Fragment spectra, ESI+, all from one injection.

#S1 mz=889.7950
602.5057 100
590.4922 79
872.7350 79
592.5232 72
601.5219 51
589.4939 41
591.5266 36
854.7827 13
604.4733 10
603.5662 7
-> Tentative composition C55H105N2O6+. Another ion of the same compound would help confirm this. Eluted at 27.8 min.

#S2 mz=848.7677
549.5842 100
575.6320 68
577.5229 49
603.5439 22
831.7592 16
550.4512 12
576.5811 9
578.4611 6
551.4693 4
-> Tentative composition C53H102NO6+. Eluted at 27.6 min.

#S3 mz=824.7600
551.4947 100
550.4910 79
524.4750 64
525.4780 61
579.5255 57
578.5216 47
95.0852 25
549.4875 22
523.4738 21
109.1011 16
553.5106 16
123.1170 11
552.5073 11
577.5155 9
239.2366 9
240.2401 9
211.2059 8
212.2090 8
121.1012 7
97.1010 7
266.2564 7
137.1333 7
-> Tentative composition C51H100NO6+. What was isolated is the M+2 isotope of that ion. Eluted at 27.7 min.

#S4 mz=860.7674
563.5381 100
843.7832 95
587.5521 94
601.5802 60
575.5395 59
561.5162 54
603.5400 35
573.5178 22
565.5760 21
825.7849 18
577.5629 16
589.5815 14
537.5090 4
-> Tentative composition C54H102NO6+. Eluted at 27.6 min.

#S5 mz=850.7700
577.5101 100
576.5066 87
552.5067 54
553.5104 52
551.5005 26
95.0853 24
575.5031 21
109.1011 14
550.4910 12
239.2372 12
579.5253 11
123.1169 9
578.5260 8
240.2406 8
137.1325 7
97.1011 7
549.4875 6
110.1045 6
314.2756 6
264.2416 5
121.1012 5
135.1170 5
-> Small ions: 137.1325 C10H17+, 123.1169 C9H15+, 109.1011 C8H13+, 97.1011 C7H13+, 95.0853 C7H11+. No formula scored well. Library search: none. Eluted at 27.8 min.

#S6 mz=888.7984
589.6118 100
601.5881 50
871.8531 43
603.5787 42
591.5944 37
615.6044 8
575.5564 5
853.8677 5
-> Composition C56H106NO6+; not identified further. This scan alone may not settle the call. Eluted at 27.9 min.

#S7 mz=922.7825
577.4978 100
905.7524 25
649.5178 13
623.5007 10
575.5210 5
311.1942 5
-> Likely formula C59H100O6 ([M+NH4]+, ion C59H104NO6+). Eluted at 27.5 min.
Peak formulas, by exact mass: 649.5178 C43H69O4+ | 623.5007 C41H67O4+ | 577.4978 C40H65O2+

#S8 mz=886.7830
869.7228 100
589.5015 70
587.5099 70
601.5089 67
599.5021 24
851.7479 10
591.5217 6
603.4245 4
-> Composition C56H104NO6+; not identified further. This scan alone may not settle the call. Eluted at 27.5 min.

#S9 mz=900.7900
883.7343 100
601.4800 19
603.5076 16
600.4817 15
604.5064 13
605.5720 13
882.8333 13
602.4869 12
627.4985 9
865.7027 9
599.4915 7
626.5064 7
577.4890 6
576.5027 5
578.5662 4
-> Composition C57H104NO6+; not identified further. What was isolated is the M+2 isotope of that ion. Eluted at 27.5 min.

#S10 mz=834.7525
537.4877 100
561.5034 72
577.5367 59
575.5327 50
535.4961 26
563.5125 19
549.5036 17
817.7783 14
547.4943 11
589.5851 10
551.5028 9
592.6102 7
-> Tentative composition C52H100NO6+. Eluted at 27.6 min.

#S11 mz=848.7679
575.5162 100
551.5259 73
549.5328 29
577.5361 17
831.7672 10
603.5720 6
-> Composition C53H102NO6+; not identified further. This scan alone may not settle the call. Eluted at 27.7 min.

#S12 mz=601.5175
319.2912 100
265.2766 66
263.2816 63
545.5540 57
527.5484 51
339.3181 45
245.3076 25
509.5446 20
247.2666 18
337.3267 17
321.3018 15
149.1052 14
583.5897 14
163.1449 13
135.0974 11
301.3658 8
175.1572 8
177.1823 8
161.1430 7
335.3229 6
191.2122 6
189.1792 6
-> Tentative composition C39H69O4+. This scan alone may not settle the call. Some main peaks are unassigned, so the spectrum may be mixed. Eluted at 27.7 min.

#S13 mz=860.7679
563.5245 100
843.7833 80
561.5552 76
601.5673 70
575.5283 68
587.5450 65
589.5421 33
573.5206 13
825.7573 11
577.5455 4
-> Composition C54H102NO6+; not identified further. This scan alone may not settle the call. Eluted at 27.4 min.

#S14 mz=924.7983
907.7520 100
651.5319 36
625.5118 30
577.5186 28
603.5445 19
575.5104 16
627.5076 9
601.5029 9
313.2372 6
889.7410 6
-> Composition C59H106NO6+; not identified further. Eluted at 27.5 min.

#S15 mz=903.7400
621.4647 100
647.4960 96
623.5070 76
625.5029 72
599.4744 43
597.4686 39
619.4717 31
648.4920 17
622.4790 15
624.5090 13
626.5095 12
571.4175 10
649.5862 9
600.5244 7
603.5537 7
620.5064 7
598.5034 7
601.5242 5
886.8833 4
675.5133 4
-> Composition C57H100NaO6+; not identified further. This scan alone may not settle the call. Eluted at 27.5 min.

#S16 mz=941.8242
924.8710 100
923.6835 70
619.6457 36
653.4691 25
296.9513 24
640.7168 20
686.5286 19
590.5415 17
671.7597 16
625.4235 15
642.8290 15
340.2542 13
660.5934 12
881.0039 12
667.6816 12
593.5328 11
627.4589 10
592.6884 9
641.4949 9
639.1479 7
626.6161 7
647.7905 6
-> Composition C59H109N2O6+; not identified further. Another ion of the same compound would help confirm this. Eluted at 27.8 min.

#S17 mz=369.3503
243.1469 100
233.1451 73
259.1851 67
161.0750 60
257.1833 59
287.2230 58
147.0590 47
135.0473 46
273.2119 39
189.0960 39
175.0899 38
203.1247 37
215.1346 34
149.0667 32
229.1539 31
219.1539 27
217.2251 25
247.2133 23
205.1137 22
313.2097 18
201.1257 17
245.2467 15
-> Composition C27H45+; not identified further. This scan alone may not settle the call. Some main peaks are unassigned, so the spectrum may be mixed. Eluted at 27.7 min.

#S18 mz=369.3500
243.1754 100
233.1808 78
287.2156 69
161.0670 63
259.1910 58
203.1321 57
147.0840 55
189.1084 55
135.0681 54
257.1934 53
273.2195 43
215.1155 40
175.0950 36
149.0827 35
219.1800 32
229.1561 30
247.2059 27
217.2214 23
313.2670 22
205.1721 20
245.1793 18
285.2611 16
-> Composition C27H45+; not identified further. This scan alone may not settle the call. Some main peaks are unassigned, so the spectrum may be mixed. Eluted at 27.9 min.

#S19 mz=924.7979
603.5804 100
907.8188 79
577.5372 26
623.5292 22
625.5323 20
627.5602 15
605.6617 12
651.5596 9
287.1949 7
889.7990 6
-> Tentative composition C59H106NO6+. Eluted at 27.7 min.

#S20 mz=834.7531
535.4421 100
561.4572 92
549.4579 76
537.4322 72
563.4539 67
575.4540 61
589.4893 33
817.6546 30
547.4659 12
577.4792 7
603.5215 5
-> Composition C52H100NO6+; not identified further. This scan alone may not settle the call. Some main peaks are unassigned, so the spectrum may be mixed. Eluted at 27.4 min.

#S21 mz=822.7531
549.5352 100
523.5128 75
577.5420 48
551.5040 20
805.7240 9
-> Tentative composition C51H100NO6+. This scan alone may not settle the call. Eluted at 27.6 min.

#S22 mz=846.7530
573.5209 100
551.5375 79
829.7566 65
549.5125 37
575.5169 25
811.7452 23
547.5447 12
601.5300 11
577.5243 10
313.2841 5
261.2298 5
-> Tentative composition C53H100NO6+. This scan alone may not settle the call. Eluted at 27.4 min.

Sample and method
Source: Homo sapiens
Mass spectrometer: LTQ Velos ETD
Material: blood plasma
Method: LC-MS/MS lipidomics positive mode
Clinical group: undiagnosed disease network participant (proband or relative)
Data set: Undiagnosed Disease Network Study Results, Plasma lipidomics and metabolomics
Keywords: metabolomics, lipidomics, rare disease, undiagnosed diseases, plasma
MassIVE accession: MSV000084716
